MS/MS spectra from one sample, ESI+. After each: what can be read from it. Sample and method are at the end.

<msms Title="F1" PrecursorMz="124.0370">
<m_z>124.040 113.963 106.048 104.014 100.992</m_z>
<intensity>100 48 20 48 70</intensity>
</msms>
Ion formula probably C4H7NNaO2+. This ion alone may not settle the call. Eluted at 2.4 min.

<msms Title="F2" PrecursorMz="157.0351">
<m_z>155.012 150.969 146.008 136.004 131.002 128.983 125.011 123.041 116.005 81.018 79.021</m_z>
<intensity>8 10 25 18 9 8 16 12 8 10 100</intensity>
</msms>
Ion formula C4H13O2S2+; adduct and structure open. A better scan would help confirm this. Confidence 0.95. Eluted at 2.4 min.
Assigned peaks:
- 79.021 = C2H7OS+ loss of C2H6OS

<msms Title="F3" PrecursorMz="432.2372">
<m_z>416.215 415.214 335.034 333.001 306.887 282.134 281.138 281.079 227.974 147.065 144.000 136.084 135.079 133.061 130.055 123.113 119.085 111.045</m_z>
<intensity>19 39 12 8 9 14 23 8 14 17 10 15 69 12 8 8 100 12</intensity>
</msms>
Ion formula probably C24H34NO6+. Confidence 0.87. Eluted at 3.6 min.
Assigned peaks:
- 119.085 = C9H11+
- 135.079 = C9H11O+
- 147.065 = C6H11O4+
- 281.138 = C15H21O5+
- 282.134 = C14H20NO5+

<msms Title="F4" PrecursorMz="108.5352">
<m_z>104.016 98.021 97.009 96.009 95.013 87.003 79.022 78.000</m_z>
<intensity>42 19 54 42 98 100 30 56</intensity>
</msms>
Unassigned. Eluted at 3.8 min.

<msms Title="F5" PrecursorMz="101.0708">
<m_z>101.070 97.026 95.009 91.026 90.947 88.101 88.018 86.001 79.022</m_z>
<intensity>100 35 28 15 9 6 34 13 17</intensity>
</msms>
Ion formula probably C4H9N2O+. Much of the strong signal is not assigned to this ion. Eluted at 4.6 min.

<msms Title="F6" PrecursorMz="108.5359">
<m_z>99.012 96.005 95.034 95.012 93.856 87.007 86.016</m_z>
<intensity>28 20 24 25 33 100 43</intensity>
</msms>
No annotation. Eluted at 5.0 min.

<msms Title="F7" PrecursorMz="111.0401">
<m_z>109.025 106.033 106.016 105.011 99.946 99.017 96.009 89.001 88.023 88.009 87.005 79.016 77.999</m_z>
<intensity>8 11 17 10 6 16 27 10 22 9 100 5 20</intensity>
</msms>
Unassigned. Eluted at 5.1 min.

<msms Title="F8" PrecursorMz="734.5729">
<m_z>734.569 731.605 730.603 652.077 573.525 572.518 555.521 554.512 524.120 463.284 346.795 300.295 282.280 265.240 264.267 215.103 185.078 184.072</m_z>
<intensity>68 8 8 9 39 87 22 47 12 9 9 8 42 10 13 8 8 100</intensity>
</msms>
Neutral losses: C6H10O5 to 572.518, C6H12O6 to 554.512. Eluted at 9.8 min.

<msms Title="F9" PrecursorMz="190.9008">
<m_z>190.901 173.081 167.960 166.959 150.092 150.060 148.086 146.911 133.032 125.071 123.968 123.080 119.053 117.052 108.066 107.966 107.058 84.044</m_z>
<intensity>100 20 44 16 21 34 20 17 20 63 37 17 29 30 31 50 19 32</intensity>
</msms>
Neutral losses: CO2 to 146.911. Eluted at 12.5 min.

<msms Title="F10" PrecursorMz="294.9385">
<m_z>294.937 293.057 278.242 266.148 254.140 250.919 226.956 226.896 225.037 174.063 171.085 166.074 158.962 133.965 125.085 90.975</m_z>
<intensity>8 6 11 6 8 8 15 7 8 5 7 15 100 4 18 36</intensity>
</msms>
Probably not a sample metabolite as such: salt cluster ion, C4O4F6Na3+. Confidence 0.96. Eluted at 12.5 min.

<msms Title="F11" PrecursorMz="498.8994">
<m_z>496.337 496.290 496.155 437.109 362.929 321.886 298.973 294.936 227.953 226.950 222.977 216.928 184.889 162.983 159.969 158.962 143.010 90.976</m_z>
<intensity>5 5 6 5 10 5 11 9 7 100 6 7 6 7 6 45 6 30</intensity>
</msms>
Likely inorganic or metal-containing ion. Confidence 0.80. Eluted at 14.2 min.

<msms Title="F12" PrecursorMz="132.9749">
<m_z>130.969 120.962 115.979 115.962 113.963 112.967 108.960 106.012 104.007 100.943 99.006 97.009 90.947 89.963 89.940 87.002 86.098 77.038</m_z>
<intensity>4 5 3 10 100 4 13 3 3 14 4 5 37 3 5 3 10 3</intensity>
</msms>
Likely inorganic or metal-containing ion. Confidence 0.80. Eluted at 15.0 min.

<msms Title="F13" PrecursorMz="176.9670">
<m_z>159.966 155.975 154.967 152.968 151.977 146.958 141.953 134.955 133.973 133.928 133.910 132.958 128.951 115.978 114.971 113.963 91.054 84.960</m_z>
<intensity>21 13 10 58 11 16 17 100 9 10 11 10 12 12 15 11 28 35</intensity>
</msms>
Ion formula probably C5H5O3S2+. Eluted at 15.0 min.

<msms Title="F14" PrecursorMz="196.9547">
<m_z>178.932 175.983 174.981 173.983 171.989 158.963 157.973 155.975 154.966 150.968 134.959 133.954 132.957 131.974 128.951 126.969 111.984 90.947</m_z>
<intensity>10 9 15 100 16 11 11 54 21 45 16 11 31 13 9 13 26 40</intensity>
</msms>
Likely inorganic or metal-containing ion. A better scan would help confirm this. Confidence 0.74. Eluted at 15.0 min.

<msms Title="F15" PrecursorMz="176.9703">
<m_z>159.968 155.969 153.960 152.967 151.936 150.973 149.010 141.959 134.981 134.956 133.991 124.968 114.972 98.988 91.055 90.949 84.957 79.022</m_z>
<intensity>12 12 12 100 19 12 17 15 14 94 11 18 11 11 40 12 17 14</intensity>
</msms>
Ion formula probably CH7O6P2+. This spectrum alone may not be enough to confirm it. Much of the strong signal is not assigned to this ion. Eluted at 15.0 min.

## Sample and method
Acquired on: maXis
This injection: run type: pooled QC
Project: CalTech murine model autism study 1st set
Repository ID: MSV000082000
